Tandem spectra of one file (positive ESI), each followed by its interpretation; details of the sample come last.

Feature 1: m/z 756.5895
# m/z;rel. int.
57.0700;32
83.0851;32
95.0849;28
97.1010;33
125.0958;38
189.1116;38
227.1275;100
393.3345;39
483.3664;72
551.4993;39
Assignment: Likely the lipid PE O-38:3 (C43H82NO7P, [M+H]+). This scan alone may not settle the call. Estimated probability 0.89. The spectrum may be mixed. Eluted at 21.5 min. Energy setting: 30.

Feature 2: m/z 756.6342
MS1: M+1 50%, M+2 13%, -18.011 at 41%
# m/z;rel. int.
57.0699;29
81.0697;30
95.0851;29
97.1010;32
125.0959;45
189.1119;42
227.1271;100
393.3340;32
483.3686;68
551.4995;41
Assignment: Ion C44H86NO8+, likely [M+NH4]+ of C44H82O8; structure open. Likely class: Glycerolipids. Estimated probability 0.97. Eluted at 21.5 min. Energy setting: 30.
Possible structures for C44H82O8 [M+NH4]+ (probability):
- 0.05 CCCCCCCCCCCCCCCC(=O)OCC(COC(=O)CCCCCCCCCCCCCCC)OC(=O)CC(C)CCC(C)C(=O)O
- 0.95 not listed

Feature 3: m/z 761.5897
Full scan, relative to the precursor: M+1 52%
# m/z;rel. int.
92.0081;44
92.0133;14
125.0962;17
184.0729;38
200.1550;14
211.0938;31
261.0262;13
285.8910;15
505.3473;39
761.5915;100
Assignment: Ion formula probably C42H83NO8P+. The selected precursor is its M+1 isotope peak. Eluted at 21.6 min. Energy setting: 30.

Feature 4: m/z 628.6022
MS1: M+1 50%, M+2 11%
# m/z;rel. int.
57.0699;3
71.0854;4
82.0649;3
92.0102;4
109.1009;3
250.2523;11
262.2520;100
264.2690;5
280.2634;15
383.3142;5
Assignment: Assigned ions: 280.2634 C18H34NO+, 262.2520 C18H32N+, 250.2523 C17H32N+. A weak lead: Cer 42:3;O2, C42H79NO3, [M+H-H2O]+. Estimated probability 0.56. Eluted at 21.8 min. Energy setting: 30.

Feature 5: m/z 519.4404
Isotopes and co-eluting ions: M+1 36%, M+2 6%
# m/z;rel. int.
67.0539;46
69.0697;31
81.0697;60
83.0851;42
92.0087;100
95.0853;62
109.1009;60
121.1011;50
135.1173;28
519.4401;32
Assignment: Ion formula probably C33H59O4+. Estimated probability 0.61. Eluted at 21.8 min. Energy setting: 30.

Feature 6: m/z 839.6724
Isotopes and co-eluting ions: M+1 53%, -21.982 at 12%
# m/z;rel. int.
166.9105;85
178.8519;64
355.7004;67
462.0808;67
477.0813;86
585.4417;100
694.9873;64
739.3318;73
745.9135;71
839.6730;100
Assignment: Ion formula probably C51H92NaO7+. Another ion of the same compound would help confirm this. Some main peaks are unassigned, so the spectrum may be mixed. Eluted at 21.8 min. Energy setting: 30.

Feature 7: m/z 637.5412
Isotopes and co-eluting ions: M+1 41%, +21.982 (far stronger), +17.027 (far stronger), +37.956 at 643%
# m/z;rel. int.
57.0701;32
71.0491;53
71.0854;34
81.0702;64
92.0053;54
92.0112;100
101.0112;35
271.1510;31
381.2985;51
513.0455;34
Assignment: Fragments with one fitting formula: 81.0702 C6H9+, 71.0854 C5H11+, 71.0491 C4H7O+. Eluted at 22.0 min. Energy setting: 30.

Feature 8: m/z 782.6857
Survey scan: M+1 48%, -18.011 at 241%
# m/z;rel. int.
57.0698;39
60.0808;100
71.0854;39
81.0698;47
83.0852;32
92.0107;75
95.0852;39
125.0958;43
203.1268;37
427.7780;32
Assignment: Fragments with one fitting formula: 125.0958 C8H13O+, 81.0698 C6H9+, 60.0808 C3H10N+. Eluted at 22.0 min. Energy setting: 30.

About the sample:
Organism: Mus musculus
Instrument: Thermo Q Exactive Orbitrap
Genotype: wild type
Treatment: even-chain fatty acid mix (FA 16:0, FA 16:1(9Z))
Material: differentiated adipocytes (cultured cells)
Dose: 100 uM
Time: 96 h
Strain: 3T3-L1
Study: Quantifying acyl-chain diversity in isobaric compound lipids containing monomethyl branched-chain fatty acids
